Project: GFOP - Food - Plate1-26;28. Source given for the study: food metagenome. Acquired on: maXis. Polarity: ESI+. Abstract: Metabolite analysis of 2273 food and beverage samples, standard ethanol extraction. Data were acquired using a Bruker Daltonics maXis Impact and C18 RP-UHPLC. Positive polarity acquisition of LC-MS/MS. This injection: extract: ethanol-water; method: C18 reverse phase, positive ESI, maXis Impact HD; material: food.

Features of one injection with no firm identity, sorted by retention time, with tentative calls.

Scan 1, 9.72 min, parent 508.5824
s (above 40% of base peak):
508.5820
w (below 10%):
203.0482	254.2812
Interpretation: Best ion formula, uncertain: C35H74N+. This scan alone may not settle the call.

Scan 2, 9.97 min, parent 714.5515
s (above 40% of base peak):
262.2534 [C18H32N+]
m (10-40%):
263.2557	280.2643 [C18H34NO+]	516.4775 [C34H62NO2+]	534.4941	535.4912	575.5023 [C37H67O4+]
w (below 10%):
203.0521	233.2243	245.2327	250.2534 [C17H32N+]	262.2049	272.2562	306.2789	365.1009	504.4756 [C33H62NO2+]	517.4823	518.4914 [C34H64NO2+]	519.5006	576.5111	577.5198 [C37H69O4+]	697.5482
Interpretation: Tentatively the lipid HexCer 34:2;O3 (C40H75NO9, [M+H]+).

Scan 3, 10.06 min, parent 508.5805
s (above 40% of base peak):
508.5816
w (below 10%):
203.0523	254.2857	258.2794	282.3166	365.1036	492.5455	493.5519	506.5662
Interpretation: Best ion formula, uncertain: C35H74N+. This scan alone may not settle the call.

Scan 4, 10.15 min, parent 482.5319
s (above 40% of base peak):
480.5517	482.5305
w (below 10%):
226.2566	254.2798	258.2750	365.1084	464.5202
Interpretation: Reads as inorganic or metal-containing ion.

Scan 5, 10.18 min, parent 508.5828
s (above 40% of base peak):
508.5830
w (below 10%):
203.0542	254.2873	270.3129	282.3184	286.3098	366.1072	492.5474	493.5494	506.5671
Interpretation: Best ion formula, uncertain: C35H74N+. This scan alone may not settle the call.

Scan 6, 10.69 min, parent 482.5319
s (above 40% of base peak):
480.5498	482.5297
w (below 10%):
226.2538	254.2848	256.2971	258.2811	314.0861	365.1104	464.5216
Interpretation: Reads as inorganic or metal-containing ion.

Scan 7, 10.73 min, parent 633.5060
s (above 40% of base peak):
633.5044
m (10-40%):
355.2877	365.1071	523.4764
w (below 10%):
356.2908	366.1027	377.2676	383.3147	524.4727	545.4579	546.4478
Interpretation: Composition C37H70NaO6+; not identified further. This scan alone may not settle the call.

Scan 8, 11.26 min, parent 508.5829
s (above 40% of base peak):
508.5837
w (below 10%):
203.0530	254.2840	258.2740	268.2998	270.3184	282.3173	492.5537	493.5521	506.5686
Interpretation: Best ion formula, uncertain: C35H74N+. This scan alone may not settle the call.

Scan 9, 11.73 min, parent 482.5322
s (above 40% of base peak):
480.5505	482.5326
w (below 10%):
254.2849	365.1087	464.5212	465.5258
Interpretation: Reads as inorganic or metal-containing ion.

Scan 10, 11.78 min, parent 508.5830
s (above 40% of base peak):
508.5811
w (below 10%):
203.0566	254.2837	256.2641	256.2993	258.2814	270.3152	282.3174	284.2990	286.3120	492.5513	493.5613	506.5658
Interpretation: Composition C35H74N+; not identified further. This scan alone may not settle the call.

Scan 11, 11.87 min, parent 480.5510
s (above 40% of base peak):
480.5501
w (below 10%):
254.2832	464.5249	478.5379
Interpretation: Best ion formula, uncertain: C33H70N+. This scan alone may not settle the call.

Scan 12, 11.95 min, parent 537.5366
s (above 40% of base peak):
282.2798 [C18H36NO+]
m (10-40%):
281.2965	283.2813	299.3048 [C18H39N2O+]
w (below 10%):
300.3082	537.5342 [C34H69N2O2+ (precursor)]
Interpretation: [M+H]+ of C34H68N2O2; a weak lead is N-[2-(hexadecanoylamino)ethyl]hexadecanamide, CCCCCCCCCCCCCCCC(=O)NCCNC(=O)CCCCCCCCCCCCCCC or something close to it. Likely class: Fatty Acyls.
Possible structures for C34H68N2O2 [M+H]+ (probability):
N-[2-(hexadecanoylamino)ethyl]hexadecanamide, CCCCCCCCCCCCCCCC(=O)NCCNC(=O)CCCCCCCCCCCCCCC: 68%
something else: 32%

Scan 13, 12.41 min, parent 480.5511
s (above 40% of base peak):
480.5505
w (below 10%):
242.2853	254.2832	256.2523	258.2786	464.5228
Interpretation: Best ion formula, uncertain: C33H70N+.

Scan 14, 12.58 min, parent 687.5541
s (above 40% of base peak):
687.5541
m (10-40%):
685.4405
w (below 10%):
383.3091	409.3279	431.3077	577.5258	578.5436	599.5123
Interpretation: Composition C41H76NaO6+; not identified further. This scan alone may not settle the call.

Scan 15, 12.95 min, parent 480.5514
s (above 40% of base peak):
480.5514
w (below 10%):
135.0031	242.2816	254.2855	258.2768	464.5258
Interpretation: Best ion formula, uncertain: C33H70N+.
